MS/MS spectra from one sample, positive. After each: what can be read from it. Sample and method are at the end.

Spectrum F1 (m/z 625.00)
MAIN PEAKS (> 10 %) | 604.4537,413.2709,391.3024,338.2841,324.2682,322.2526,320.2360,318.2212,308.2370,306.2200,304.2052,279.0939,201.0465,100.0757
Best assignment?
Reads as siloxane background ion. This scan alone may not settle the call. Retention time: 12.7 min.

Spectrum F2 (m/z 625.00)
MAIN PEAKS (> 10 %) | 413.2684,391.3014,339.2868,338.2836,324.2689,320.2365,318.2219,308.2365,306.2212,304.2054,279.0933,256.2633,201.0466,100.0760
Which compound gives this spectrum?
Reads as siloxane background ion. This scan alone may not settle the call. Retention time: 12.7 min.

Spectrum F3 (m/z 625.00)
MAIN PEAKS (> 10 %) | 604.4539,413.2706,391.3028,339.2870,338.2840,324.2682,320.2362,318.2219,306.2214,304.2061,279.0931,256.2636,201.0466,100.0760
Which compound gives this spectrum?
Reads as siloxane background ion. This scan alone may not settle the call. Retention time: 12.7 min.

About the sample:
Source given for the study: cover crops
Preparation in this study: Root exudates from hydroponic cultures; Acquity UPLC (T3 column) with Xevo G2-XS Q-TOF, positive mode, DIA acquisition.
This injection: setting: hydroponic; method: UPLC T3 column, positive mode, Q-TOF DIA; material: root exudate
Dataset: CoverCrop RootExudates LCMS/MS DIA
